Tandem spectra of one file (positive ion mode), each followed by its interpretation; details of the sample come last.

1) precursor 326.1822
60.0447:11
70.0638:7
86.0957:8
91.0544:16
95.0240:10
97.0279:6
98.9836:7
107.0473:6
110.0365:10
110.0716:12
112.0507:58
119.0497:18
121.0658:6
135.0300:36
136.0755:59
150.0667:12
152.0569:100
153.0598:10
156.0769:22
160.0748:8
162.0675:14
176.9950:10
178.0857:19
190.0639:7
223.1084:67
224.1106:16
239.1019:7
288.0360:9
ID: Tentative composition C13H28NO8+. This spectrum alone may not be enough to confirm it. It comes off at 3.3 min.

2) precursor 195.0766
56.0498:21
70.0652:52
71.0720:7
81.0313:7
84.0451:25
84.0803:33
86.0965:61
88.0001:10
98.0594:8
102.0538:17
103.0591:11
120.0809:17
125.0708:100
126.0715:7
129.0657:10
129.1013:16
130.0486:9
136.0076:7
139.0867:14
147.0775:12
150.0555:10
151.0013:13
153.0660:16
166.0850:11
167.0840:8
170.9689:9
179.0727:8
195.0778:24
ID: Likely formula C9H10N2O3 ([M+H]+, ion C9H11N2O3+). It comes off at 3.3 min.
Peak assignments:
  56.0498 C3H6N+
  70.0652 C4H8N+
  84.0451 C4H6NO+
  98.0594 C5H8NO+ loss of C4H3NO2
  120.0809 C8H10N+ loss of CHNO3
  125.0708 C6H9N2O+ loss of C3H2O2
  129.0657 C5H9N2O2+ loss of C4H2O
  139.0867 C7H11N2O+ loss of C2O2
  150.0555 C8H8NO2+ loss of CH3NO
  153.0660 C7H9N2O2+ loss of C2H2O
  195.0778 precursor

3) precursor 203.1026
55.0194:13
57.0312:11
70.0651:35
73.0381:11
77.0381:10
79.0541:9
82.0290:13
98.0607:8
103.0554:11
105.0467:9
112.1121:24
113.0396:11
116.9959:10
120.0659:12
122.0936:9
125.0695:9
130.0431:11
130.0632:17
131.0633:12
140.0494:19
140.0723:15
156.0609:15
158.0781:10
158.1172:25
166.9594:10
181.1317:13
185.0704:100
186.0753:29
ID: Tentative composition C8H15N2O4+. Some main peaks are unassigned, so the spectrum may be mixed. It comes off at 3.3 min.

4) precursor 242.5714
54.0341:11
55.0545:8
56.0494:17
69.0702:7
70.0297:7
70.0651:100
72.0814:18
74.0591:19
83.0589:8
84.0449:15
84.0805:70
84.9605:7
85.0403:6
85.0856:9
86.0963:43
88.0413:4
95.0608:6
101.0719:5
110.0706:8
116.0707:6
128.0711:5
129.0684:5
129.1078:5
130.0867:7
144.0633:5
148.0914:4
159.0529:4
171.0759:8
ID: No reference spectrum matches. Formula: undetermined. It comes off at 3.3 min.

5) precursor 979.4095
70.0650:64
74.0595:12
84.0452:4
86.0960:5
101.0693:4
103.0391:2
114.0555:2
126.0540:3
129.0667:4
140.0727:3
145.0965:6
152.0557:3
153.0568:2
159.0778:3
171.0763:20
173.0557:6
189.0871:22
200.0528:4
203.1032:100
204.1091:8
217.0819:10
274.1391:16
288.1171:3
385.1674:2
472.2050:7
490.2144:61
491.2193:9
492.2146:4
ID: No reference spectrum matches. Formula: undetermined. Small ions: 173.0557 C6H9N2O4+, 171.0763 C7H11N2O3+, 86.0960 C5H12N+, 70.0650 C4H8N+. It comes off at 3.3 min.

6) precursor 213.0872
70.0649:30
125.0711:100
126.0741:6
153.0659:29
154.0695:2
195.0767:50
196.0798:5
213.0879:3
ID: Tentatively O=C(O)CC1NC(=O)C2CCCN2C1=O or a related isomer (C9H12N2O4, [M+H]+). Likely class: Carboxylic acids and derivatives. It comes off at 3.4 min.
Peak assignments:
  70.0649 C4H8N+
  125.0711 C6H9N2O+ loss of C3H4O3
  153.0659 C7H9N2O2+ loss of C2H4O2
  195.0767 C9H11N2O3+ loss of H2O
  213.0879 precursor
Ranked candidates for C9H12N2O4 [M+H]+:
  O=C(O)CC1NC(=O)C2CCCN2C1=O, p=0.56
  other, p=0.44

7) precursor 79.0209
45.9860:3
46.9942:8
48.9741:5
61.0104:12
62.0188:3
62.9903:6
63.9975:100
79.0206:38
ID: Likely Dimethyl sulfoxide, C[S+](C)[O-] (C2H6OS, [M+H]+). It comes off at 3.4 min.
Peak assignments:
  46.9942 CH3S+ loss of CH4O
  48.9741 HOS+ loss of C2H6
  61.0104 C2H5S+ loss of H2O
  62.9903 CH3OS+ loss of CH4
  79.0206 precursor
Ranked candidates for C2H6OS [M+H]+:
  Dimethyl sulfoxide, C[S+](C)[O-], p=0.78
  other, p=0.22

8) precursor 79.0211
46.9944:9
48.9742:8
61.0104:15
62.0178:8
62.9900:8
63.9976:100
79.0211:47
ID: Likely Dimethyl sulfoxide, C[S+](C)[O-] (C2H6OS, [M+H]+). It comes off at 3.4 min.
Peak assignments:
  46.9944 CH3S+ loss of CH4O
  48.9742 HOS+ loss of C2H6
  61.0104 C2H5S+ loss of H2O
  62.9900 CH3OS+ loss of CH4
  79.0211 precursor
Ranked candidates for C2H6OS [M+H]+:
  Dimethyl sulfoxide, C[S+](C)[O-], p=0.78
  other, p=0.22

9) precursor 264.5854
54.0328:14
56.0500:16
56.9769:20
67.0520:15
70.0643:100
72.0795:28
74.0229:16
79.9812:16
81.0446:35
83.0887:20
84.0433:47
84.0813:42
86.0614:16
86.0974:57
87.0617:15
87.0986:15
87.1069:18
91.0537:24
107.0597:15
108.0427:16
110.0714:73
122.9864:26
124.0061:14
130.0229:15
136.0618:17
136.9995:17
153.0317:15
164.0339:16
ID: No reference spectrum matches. Formula: undetermined. Small ions: 56.0500 C3H6N+. It comes off at 3.4 min.

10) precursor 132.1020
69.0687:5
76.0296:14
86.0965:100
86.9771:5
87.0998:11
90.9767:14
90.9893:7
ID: Tentatively Leucine, CC(C)CC(N)C(=O)O or a related isomer (C6H13NO2, [M+H]+). Likely class: Carboxylic acids and derivatives. A better scan would help confirm this. It comes off at 3.4 min.
Peak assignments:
  86.0965 C5H12N+ loss of CH2O2
Ranked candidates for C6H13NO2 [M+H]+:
  Leucine, CC(C)CC(N)C(=O)O, p=0.63
  Isoleucine, CCC(C)C(N)C(=O)O, p=0.03
  other, p=0.34

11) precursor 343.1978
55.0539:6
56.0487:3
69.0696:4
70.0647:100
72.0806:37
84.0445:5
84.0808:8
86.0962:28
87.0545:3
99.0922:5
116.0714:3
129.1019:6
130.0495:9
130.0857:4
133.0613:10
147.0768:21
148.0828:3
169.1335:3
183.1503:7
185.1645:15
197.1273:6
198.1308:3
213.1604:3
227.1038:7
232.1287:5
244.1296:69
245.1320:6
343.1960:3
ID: Tentatively Val-Pro-Gln, CC(C)C(N)C(=O)N1CCCC1C(=O)NC(CCC(N)=O)C(=O)O or a related isomer (C15H26N4O5, [M+H]+). It comes off at 3.4 min.
Peak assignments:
  55.0539 C4H7+
  70.0647 C4H8N+
  72.0806 C4H10N+
  84.0445 C4H6NO+
  84.0808 C5H10N+
  86.0962 C5H12N+
  99.0922 C5H11N2+
  129.1019 C6H13N2O+
  130.0495 C5H8NO3+
  133.0613 C4H9N2O3+
  147.0768 C5H11N2O3+
  183.1503 C10H19N2O+
  185.1645 C10H21N2O+
  227.1038 C10H15N2O4+
  232.1287 C9H18N3O4+
  244.1296 C10H18N3O4+ loss of C5H9NO
  343.1960 precursor
Ranked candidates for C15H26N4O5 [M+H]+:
  Val-Pro-Gln, CC(C)C(N)C(=O)N1CCCC1C(=O)NC(CCC(N)=O)C(=O)O, p=0.57
  other, p=0.43

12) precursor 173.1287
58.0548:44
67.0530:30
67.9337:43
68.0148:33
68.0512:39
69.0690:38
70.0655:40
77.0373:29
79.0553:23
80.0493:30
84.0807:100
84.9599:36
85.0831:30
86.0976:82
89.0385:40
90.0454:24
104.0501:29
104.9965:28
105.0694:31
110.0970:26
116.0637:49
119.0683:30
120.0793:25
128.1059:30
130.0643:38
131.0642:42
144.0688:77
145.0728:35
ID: Tentative composition C8H17N2O2+. It comes off at 3.4 min.

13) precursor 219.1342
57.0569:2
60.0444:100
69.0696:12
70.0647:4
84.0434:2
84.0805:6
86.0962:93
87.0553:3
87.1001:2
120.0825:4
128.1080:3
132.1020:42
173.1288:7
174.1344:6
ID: Likely formula C9H18N2O4 ([M+H]+, ion C9H19N2O4+). It comes off at 3.5 min.
Peak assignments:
  60.0444 C2H6NO+
  69.0696 C5H9+
  70.0647 C4H8N+
  84.0805 C5H10N+
  86.0962 C5H12N+
  132.1020 C6H14NO2+ loss of C3H5NO2
  173.1288 C8H17N2O2+ loss of CH2O2
Ranked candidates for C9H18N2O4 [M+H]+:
  Serylleucine, CC(C)CC(NC(=O)C(N)CO)C(=O)O, p=0.30
  Ser-Ile, CCC(C)C(NC(=O)C(N)CO)C(=O)O, p=0.13
  other, p=0.57

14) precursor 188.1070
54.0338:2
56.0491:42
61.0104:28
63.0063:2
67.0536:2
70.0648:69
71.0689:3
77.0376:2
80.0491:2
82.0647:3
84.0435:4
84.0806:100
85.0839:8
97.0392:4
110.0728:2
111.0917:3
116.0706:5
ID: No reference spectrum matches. Formula candidates: C12H14NO+ (score 0.91, explains 57%). Top candidate: [M+H]+ of C12H13NO. Assuming C12H14NO+: fragment formulas: 84.0806 C5H10N+, 84.0435 C4H6NO+, 70.0648 C4H8N+, 56.0491 C3H6N+. It comes off at 3.5 min.

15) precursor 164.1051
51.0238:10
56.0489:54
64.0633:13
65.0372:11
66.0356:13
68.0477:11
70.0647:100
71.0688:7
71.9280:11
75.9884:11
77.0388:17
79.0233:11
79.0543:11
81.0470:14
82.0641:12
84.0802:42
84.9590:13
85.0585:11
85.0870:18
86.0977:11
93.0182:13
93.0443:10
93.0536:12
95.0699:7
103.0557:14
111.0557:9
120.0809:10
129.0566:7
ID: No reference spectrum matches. Formula: undetermined. Small ions: 120.0809 C8H10N+, 93.0443 C5H5N2+, 84.0802 C5H10N+, 79.0543 C6H7+, 70.0647 C4H8N+, 56.0489 C3H6N+. It comes off at 3.5 min.

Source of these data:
Organism: Pseudomonas aeruginosa
Instrument: timsTOF Pro
Study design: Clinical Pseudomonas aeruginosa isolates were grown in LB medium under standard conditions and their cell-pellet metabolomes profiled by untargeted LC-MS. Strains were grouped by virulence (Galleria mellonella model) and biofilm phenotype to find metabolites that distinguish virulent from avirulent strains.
Material: bacterial cell pellet
Medium: LB medium
Strain: isolate CH4528
Extract: methanol
Time: grown to OD600 about 2
Method: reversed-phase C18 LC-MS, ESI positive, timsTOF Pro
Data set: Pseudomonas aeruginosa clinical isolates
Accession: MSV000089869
